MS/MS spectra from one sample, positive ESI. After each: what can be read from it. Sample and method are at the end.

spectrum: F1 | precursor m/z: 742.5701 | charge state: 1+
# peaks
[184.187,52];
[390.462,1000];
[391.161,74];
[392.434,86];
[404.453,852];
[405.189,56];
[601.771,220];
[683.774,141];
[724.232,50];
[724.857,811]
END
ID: Composition C42H81NO7P+; not identified further. This scan alone may not settle the call. Some main peaks are unassigned, so the spectrum may be mixed. Retention 3626 s.

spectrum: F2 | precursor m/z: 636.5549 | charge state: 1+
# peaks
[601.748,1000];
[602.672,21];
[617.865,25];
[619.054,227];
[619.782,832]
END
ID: Reads as inorganic or metal-containing ion. Confidence 0.80. Retention 3629 s.

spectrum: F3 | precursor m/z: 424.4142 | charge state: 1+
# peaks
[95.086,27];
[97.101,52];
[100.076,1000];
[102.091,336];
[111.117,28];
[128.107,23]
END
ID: Ion C27H54NO2+, likely [M+H]+ of C27H53NO2; structure open. Confidence 0.76. Retention 3629 s.
Assigned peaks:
- m/z 97.101 C7H13+
- m/z 100.076 C5H10NO+
- m/z 102.091 C5H12NO+

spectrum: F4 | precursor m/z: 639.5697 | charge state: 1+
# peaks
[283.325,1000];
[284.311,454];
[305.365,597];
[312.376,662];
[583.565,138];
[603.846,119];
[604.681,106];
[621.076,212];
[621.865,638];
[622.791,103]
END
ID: Best ion formula, uncertain: C43H75O3+. Another ion of the same compound would help confirm this. Retention 3632 s.

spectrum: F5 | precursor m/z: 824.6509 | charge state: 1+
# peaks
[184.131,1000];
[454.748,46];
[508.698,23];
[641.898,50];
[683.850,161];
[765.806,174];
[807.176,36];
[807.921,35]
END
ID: Best ion formula, uncertain: C48H91NO7P+. This scan alone may not settle the call. Some main peaks are unassigned, so the spectrum may be mixed. Retention 3633 s.

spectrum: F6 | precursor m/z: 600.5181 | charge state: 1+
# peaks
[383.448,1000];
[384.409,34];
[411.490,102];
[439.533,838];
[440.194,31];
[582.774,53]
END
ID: Composition C35H70NO6+; not identified further. This scan alone may not settle the call. Retention 3635 s.

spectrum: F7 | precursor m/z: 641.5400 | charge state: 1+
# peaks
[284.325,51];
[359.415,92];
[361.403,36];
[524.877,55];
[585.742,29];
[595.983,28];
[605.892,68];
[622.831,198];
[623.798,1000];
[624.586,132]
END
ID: Best ion formula, uncertain: C37H73N2O6+. Another ion of the same compound would help confirm this. Retention 3635 s.

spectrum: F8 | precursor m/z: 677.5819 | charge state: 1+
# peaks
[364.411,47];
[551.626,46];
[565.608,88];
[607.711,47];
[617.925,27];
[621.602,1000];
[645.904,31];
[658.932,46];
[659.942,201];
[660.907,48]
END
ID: Best ion formula, uncertain: C41H77N2O5+. Another ion of the same compound would help confirm this. Some main peaks are unassigned, so the spectrum may be mixed. Retention 3636 s.

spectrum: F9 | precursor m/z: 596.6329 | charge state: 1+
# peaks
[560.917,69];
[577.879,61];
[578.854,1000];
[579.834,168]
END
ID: Best ion formula, uncertain: C39H82NO2+. This scan alone may not settle the call. Retention 3637 s.

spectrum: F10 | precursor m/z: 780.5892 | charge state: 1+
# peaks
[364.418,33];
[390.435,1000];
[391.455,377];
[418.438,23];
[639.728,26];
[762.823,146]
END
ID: Best ion formula, uncertain: C45H83NO7P+. Some main peaks are unassigned, so the spectrum may be mixed. Retention 3638 s.

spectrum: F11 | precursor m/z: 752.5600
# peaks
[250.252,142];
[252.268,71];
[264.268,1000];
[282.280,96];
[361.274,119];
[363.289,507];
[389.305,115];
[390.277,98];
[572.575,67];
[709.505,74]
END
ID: Best ion formula, uncertain: C43H79NO7P+. Confidence 0.51. Retention 3649 s.
Assigned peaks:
- m/z 250.252 C17H32N+
- m/z 252.268 C17H34N+
- m/z 264.268 C18H34N+
- m/z 282.280 C18H36NO+
- m/z 361.274 C23H37O3+
- m/z 363.289 C23H39O3+
- m/z 389.305 C25H41O3+
- m/z 572.575 C39H74NO+

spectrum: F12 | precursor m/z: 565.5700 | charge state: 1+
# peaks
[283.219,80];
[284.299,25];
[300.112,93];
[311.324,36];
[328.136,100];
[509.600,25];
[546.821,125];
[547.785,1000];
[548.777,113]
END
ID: Composition C36H73N2O2+; not identified further. This scan alone may not settle the call. Some main peaks are unassigned, so the spectrum may be mixed. Retention 3657 s.

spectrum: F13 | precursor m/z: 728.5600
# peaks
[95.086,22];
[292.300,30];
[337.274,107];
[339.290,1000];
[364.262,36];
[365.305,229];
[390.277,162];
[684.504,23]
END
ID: Best ion formula, uncertain: C41H79NO7P+. Class: Glycerophospholipids. Confidence 0.64. Retention 3659 s.
Assigned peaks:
- m/z 337.274 C21H37O3+
- m/z 339.290 C21H39O3+
- m/z 365.305 C23H41O3+

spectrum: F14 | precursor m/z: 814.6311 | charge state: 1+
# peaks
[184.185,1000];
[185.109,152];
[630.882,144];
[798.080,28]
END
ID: Best ion formula, uncertain: C46H89NO8P+. Some main peaks are unassigned, so the spectrum may be mixed. Retention 3662 s.

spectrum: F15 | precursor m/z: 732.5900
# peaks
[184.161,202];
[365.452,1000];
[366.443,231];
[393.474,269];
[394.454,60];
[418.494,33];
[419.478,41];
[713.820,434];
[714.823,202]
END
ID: Composition C41H83NO7P+; not identified further. This scan alone may not settle the call. Some main peaks are unassigned, so the spectrum may be mixed. Retention 3663 s.

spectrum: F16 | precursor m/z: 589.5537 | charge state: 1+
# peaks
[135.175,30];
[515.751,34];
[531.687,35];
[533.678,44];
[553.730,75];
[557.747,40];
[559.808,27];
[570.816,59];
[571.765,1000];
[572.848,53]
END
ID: Composition C39H73O3+; not identified further. This scan alone may not settle the call. Retention 3666 s.

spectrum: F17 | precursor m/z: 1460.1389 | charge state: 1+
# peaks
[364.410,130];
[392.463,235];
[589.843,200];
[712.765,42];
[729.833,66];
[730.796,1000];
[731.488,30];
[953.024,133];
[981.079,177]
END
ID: Best ion formula, uncertain: C82H161N2O14P2+. Another ion of the same compound would help confirm this. Some main peaks are unassigned, so the spectrum may be mixed. Retention 3670 s.

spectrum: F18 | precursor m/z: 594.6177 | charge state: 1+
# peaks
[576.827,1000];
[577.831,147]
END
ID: Best ion formula, uncertain: C39H80NO2+. Retention 3672 s.

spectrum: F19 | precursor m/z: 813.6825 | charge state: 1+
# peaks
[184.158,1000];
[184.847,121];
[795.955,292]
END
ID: Ion C47H94N2O6P+, likely [M+H]+ of C47H93N2O6P; structure open. This scan alone may not settle the call. Confidence 0.76. Retention 3674 s.

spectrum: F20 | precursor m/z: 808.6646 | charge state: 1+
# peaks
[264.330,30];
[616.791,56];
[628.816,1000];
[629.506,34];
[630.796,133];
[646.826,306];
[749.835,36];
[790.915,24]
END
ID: Composition C48H90NO8+; not identified further. This scan alone may not settle the call. Some main peaks are unassigned, so the spectrum may be mixed. Retention 3678 s.

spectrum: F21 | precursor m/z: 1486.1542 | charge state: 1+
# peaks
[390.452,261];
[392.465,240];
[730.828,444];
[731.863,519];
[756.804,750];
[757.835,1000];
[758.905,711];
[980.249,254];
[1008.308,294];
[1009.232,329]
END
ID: Best ion formula, uncertain: C82H164N2NaO14P2+. Another ion of the same compound would help confirm this. Some main peaks are unassigned, so the spectrum may be mixed. Retention 3681 s.

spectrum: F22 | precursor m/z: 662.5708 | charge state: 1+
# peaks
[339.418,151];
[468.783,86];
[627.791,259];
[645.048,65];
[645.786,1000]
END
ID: Reads as inorganic or metal-containing ion. Confidence 0.80. Retention 3681 s.

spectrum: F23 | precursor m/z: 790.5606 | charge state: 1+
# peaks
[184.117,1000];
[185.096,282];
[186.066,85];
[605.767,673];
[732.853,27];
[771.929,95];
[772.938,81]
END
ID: Composition C42H81NO10P+; not identified further. This scan alone may not settle the call. Some main peaks are unassigned, so the spectrum may be mixed. Retention 3683 s.

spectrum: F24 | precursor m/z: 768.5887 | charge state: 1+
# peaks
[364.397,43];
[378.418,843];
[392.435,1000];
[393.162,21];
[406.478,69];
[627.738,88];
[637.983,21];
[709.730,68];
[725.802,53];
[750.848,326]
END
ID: Composition C44H83NO7P+; not identified further. This scan alone may not settle the call. Retention 3690 s.

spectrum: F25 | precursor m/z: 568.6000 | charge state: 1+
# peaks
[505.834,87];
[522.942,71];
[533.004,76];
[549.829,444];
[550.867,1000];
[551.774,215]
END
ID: Best ion formula, uncertain: C37H78NO2+. This scan alone may not settle the call. Retention 3691 s.

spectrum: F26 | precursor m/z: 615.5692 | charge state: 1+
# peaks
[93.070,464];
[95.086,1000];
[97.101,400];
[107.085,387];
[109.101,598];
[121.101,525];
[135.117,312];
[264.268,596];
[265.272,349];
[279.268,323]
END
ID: By mass alone: 135.117 C10H15+, 121.101 C9H13+, 109.101 C8H13+, 107.085 C8H11+, 97.101 C7H13+, 95.086 C7H11+, 93.070 C7H9+. Formula candidates: C36H75N2O5+ (95% of fragment height). Retention 3691 s.

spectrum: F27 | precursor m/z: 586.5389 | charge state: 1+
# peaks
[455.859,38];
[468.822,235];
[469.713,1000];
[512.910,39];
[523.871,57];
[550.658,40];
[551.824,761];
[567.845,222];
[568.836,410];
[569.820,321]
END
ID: Best ion formula, uncertain: C35H72NO5+. This scan alone may not settle the call. Some main peaks are unassigned, so the spectrum may be mixed. Retention 3697 s.

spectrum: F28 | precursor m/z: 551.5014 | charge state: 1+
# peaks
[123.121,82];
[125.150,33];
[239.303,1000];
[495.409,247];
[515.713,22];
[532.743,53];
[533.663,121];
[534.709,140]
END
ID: Composition C35H67O4+; not identified further. This scan alone may not settle the call. Retention 3697 s.

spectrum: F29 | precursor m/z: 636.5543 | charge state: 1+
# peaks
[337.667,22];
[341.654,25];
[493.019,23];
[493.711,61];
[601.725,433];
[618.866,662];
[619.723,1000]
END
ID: Reads as inorganic or metal-containing ion. Confidence 0.80. Retention 3698 s.

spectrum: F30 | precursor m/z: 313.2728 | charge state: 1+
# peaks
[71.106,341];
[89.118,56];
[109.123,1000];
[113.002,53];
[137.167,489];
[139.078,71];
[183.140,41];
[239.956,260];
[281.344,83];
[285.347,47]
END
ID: Best ion formula, uncertain: C19H37O3+. This scan alone may not settle the call. Some main peaks are unassigned, so the spectrum may be mixed. Retention 3698 s.

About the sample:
Organism or sample type: Homo sapiens
Instrument: LTQ Orbitrap Velos
Study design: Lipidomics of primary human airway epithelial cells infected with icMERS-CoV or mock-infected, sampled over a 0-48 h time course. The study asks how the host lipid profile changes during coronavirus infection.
This injection: method: lipidomics LC-MS/MS positive mode, HSS T3 column, LTQ Orbitrap Velos; treatment: mock infection; time: 12 h; material: primary human airway epithelial cells
Title: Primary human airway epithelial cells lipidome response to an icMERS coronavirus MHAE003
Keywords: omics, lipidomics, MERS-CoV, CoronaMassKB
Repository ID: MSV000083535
